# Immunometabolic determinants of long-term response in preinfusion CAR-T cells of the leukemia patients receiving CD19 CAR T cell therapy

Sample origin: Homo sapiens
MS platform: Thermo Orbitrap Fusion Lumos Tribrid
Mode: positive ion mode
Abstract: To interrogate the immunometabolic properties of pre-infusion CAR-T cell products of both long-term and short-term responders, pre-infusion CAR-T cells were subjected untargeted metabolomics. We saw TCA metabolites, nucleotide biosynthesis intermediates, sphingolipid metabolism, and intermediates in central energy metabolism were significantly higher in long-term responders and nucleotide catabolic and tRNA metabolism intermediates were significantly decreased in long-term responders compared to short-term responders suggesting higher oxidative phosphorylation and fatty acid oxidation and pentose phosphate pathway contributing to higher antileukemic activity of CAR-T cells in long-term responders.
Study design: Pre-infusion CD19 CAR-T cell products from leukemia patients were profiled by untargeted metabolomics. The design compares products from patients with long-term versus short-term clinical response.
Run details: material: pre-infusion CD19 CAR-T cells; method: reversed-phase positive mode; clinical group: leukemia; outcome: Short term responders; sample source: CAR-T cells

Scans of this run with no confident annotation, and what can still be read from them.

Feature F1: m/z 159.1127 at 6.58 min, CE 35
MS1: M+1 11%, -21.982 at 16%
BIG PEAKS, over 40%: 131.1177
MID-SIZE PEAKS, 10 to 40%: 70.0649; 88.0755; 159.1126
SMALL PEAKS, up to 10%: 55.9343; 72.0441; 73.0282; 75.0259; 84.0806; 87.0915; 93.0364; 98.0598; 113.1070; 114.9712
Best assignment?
[M+H]+ of C7H14N2O2, probably 4-(2-hydroxyethyl)piperazine-1-carbaldehyde, O=CN1CCN(CCO)CC1. Likely class: Diazinanes. Confidence 0.73.
Structure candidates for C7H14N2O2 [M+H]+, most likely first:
- 0.73 4-(2-hydroxyethyl)piperazine-1-carbaldehyde, O=CN1CCN(CCO)CC1
- 0.03 1-(2-hydroxyethyl)-3-methylpiperazin-2-one, CC1NCCN(CCO)C1=O
- 0.24 something else
Peak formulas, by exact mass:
- 70.0649 = C4H8N+ (C3H7NO2 lost)
- 88.0755 = C4H10NO+ (C3H5NO lost)
- 98.0598 = C5H8NO+ (C2H7NO lost)
- 113.1070 = C6H13N2+ (CH2O2 lost)
- 131.1177 = C6H15N2O+ (CO lost)
- 159.1126 = C7H15N2O2+ (precursor)

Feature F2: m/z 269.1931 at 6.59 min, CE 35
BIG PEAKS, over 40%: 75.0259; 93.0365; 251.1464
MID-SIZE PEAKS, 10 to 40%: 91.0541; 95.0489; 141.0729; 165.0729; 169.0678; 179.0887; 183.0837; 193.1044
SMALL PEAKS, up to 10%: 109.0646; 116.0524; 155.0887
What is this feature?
By mass alone: 109.0646 C7H9O+, 95.0489 C6H7O+. The spectrum may be mixed.

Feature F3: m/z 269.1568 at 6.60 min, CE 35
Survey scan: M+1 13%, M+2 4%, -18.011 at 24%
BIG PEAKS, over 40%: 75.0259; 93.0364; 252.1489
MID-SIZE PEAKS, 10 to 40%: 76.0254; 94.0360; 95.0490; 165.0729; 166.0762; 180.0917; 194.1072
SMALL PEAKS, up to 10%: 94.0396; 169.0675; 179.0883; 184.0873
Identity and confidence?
By mass alone: 95.0490 C6H7O+.
